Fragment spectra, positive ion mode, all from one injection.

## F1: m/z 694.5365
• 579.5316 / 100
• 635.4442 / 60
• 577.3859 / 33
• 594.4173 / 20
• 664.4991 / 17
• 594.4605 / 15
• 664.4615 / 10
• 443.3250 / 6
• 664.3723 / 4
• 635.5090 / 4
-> Ion formula probably C37H77NO8P+. Observed at 4.3 min.

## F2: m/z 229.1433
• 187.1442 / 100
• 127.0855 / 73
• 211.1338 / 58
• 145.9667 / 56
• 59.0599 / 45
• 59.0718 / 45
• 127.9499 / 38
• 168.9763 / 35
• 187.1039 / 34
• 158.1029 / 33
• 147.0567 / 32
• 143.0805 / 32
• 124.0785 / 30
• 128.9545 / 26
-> Small ions: 59.0599 C2H7N2+. No confident formula. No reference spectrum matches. Observed at 4.4 min.

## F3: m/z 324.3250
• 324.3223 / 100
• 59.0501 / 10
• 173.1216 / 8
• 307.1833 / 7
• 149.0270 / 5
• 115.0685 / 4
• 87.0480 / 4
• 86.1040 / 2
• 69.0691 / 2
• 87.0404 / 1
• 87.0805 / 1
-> Small ions: 69.0691 C5H9+, 59.0501 C3H7O+. No confident formula. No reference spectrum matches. Observed at 4.4 min.

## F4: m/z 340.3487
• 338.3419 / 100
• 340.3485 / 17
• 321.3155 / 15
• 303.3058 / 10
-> Ion formula C22H44NO+; adduct and structure open. Likely class: Fatty Acyls. The selected precursor is its M+2 isotope peak. Confidence 0.94. Observed at 4.5 min.

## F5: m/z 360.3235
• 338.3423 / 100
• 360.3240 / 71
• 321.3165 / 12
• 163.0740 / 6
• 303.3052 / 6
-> Ion formula probably C22H43NNaO+. Much of the strong signal is not assigned to this ion. Observed at 4.5 min.

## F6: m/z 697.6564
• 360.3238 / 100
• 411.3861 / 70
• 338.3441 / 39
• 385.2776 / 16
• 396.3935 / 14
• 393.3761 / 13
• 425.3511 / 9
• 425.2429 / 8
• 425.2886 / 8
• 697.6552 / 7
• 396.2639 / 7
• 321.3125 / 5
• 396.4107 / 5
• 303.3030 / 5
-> Ion formula C44H86N2NaO2+; adduct and structure open. A better scan would help confirm this. Observed at 4.5 min.

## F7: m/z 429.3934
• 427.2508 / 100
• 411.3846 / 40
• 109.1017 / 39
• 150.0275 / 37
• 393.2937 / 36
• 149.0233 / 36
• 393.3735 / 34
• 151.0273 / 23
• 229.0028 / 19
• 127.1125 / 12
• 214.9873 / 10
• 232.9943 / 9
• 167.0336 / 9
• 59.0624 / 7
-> Ion C26H53O4+, likely [M+H]+ of C26H52O4; structure open. Much of the strong signal is not assigned to this ion. Observed at 4.6 min.

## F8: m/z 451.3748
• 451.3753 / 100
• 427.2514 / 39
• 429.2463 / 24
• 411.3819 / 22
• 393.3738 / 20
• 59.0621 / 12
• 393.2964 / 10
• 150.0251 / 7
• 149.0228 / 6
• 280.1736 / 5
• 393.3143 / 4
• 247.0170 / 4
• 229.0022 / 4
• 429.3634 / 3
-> Ion formula C26H52NaO4+; adduct and structure open. This ion alone may not settle the call. Observed at 4.6 min.

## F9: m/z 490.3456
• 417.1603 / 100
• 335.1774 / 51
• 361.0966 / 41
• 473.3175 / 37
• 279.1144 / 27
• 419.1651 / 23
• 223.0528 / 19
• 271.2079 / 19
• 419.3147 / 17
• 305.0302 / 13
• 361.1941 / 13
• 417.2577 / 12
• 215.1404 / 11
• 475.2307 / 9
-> Ion formula probably C29H49NO3P+. A better scan would help confirm this. Observed at 4.6 min.

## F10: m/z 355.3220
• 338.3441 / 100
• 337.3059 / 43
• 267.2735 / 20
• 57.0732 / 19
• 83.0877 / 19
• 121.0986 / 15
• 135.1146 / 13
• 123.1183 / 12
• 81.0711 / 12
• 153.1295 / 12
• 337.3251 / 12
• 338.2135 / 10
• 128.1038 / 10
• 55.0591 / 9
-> Ion formula probably C22H43O3+. This ion alone may not settle the call. Much of the strong signal is not assigned to this ion. Observed at 4.6 min.

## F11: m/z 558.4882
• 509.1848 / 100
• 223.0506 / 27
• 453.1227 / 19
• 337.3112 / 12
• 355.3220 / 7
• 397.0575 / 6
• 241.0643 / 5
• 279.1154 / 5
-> Ion formula probably C36H64NO3+. A better scan would help confirm this. Much of the strong signal is not assigned to this ion. Observed at 4.6 min.

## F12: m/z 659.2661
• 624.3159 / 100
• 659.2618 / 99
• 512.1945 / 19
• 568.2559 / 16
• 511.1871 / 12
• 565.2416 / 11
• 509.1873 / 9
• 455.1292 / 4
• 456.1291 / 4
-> Ion formula probably C33H50KO7P2+. This ion alone may not settle the call. Observed at 4.7 min.

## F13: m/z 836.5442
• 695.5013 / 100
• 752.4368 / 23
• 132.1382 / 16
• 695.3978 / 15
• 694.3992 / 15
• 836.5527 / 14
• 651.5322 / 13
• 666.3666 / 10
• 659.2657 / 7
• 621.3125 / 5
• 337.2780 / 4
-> Ion formula probably C46H79NO10P+. Likely class: Glycerophospholipids. Confidence 0.58. Observed at 4.7 min.
Annotated peaks: m/z 695.5013 C40H72O7P+

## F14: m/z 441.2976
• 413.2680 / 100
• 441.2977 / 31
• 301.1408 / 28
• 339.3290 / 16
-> Tentatively Diisononyl phthalate, CC(C)CCCCCCOC(=O)c1ccccc1C(=O)OCCCCCCC(C)C or a related isomer (C26H42O4, [M+Na]+). Likely class: Benzene and substituted derivatives. This ion alone may not settle the call. Confidence 0.67. Observed at 4.8 min.
Annotated peaks: m/z 301.1408 C16H22NaO4+; m/z 413.2680 C24H38NaO4+; m/z 441.2977 C26H42NaO4+ (precursor)

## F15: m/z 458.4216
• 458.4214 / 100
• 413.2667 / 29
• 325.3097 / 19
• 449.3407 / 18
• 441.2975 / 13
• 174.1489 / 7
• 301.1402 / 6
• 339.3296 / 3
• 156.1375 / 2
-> Ion formula probably C27H56NO4+. Observed at 4.8 min.

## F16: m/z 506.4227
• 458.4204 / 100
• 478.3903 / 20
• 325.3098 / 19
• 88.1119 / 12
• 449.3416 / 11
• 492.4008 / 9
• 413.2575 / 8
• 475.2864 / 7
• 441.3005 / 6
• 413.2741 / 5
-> Mass differences fit C2H4 to 478.3903. Ranked ion formulas (unconfirmed): C31H56NO4+, score 0.51. If C31H56NO4+: main product ions: 492.4008 C30H54NO4+, 478.3903 C29H52NO4+, 325.3098 C21H41O2+, 88.1119 C5H14N+. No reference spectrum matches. Observed at 4.8 min.

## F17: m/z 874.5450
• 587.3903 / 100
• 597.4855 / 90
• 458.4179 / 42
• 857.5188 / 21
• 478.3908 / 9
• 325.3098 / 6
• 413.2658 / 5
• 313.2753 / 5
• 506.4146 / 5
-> Ion formula probably C45H81NO13P+. Confidence 0.77. Observed at 4.8 min.
Annotated peaks: m/z 325.3098 C21H41O2+; m/z 458.4179 C27H56NO4+; m/z 478.3908 C29H52NO4+; m/z 857.5188 C45H78O13P+

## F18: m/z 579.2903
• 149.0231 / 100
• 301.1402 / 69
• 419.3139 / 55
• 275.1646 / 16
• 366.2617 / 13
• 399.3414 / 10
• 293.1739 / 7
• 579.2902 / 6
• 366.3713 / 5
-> Ion formula probably C32H44NaO8+. A better scan would help confirm this. Confidence 0.82. Observed at 4.9 min.
Annotated peaks: m/z 149.0231 C8H5O3+; m/z 275.1646 C17H23O3+; m/z 293.1739 C17H25O4+; m/z 301.1402 C16H22NaO4+; m/z 579.2902 C32H44NaO8+ (precursor)

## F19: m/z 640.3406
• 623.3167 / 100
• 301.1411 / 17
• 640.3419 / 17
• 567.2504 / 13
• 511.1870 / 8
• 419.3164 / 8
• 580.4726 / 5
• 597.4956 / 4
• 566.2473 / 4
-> Ranked ion formulas (unconfirmed): C35H50N3O6S+, score 0.11. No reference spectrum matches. Observed at 4.9 min.

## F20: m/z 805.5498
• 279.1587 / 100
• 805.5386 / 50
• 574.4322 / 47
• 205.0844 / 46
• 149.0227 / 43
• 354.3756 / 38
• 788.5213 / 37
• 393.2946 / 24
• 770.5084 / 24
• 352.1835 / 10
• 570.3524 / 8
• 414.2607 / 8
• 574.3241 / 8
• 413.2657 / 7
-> Mass differences fit NH3 to 788.5213, H2O + NH3 to 770.5084. No confident formula. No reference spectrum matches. Observed at 5.0 min.

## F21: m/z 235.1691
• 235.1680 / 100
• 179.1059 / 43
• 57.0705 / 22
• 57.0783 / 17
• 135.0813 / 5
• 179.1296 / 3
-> Likely 3,5-Ditert-butyl-4-hydroxybenzaldehyde, CC(C)(C)c1cc(C=O)cc(C(C)(C)C)c1O (C15H22O2, [M+H]+). Confidence 0.72. Observed at 5.0 min.
Chance of each structure for C15H22O2 [M+H]+: 3,5-Ditert-butyl-4-hydroxybenzaldehyde, CC(C)(C)c1cc(C=O)cc(C(C)(C)C)c1O (0.72); 3,5-Di-tert-butylsalicylaldehyde, CC(C)(C)c1cc(C=O)c(O)c(C(C)(C)C)c1 (0.17); something else (0.11)
Annotated peaks: m/z 57.0705 C4H9+; m/z 135.0813 C9H11O+; m/z 179.1059 C11H15O2+; m/z 235.1680 C15H23O2+ (precursor)

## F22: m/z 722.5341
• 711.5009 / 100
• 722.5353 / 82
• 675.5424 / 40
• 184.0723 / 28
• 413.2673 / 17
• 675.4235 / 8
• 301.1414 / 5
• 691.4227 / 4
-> Ion formula probably C38H77NO9P+. Observed at 5.1 min.

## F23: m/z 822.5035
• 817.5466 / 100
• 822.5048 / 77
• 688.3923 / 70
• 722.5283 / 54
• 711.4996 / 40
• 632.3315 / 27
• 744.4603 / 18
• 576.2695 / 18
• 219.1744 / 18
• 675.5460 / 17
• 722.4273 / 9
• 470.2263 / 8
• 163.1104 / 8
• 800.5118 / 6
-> Ion formula probably C48H69N3NaO7+. This ion alone may not settle the call. Confidence 0.64. Observed at 5.1 min.
Annotated peaks: m/z 219.1744 C15H23O+; m/z 822.5048 C48H69N3NaO7+ (precursor)

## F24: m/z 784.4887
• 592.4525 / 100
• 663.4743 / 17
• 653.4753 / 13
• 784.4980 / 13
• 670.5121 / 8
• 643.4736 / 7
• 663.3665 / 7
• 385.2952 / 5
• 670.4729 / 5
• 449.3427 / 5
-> Ion formula probably C45H71NO8P+. A better scan would help confirm this. Confidence 0.73. Observed at 5.1 min.
Annotated peaks: m/z 385.2952 C22H41O5+; m/z 449.3427 C31H45O2+; m/z 643.4736 C43H63O4+; m/z 663.4743 C39H68O6P+; m/z 784.4980 C45H71NO8P+ (precursor)

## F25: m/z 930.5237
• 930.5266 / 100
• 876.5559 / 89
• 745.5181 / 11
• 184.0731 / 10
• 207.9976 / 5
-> Ion formula probably C52H78NNaO10P+. This ion alone may not settle the call. Observed at 5.1 min.

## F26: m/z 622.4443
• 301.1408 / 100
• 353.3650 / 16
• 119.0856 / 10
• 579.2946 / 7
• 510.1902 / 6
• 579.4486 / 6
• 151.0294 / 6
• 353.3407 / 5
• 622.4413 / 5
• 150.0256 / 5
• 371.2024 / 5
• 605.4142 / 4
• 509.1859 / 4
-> Small ions: 119.0856 C9H11+. Ranked ion formulas (unconfirmed): C32H65NO8P+, score 0.41; C34H60N3O7+, score 0.33. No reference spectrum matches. Observed at 5.1 min.

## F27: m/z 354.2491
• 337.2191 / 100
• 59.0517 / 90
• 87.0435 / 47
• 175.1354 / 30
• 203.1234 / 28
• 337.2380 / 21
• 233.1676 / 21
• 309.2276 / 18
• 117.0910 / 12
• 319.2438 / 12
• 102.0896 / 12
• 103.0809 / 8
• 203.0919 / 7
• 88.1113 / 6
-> Ion formula probably C16H36NO7+. This spectrum alone may not be enough to confirm it. Observed at 5.2 min.

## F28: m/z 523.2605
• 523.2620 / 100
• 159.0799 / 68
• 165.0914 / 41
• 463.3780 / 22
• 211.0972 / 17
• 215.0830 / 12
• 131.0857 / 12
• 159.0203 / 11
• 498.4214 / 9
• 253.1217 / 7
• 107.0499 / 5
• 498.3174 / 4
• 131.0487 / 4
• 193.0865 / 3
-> Small ions: 131.0857 C10H11+, 107.0499 C7H7O+. No confident formula. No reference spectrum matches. Observed at 5.2 min.

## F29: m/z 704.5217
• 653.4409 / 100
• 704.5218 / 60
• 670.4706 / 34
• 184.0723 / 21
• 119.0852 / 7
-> Ion formula C38H75NO8P+; adduct and structure open. A better scan would help confirm this. Much of the strong signal is not assigned to this ion. Observed at 5.3 min.

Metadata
Run type: pooled QC
Method: QTOF positive mode
Dataset: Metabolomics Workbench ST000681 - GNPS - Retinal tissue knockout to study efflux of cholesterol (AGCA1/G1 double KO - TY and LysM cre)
Tags: Metabolomics Workbench, ST000681, MS analysis
Accession: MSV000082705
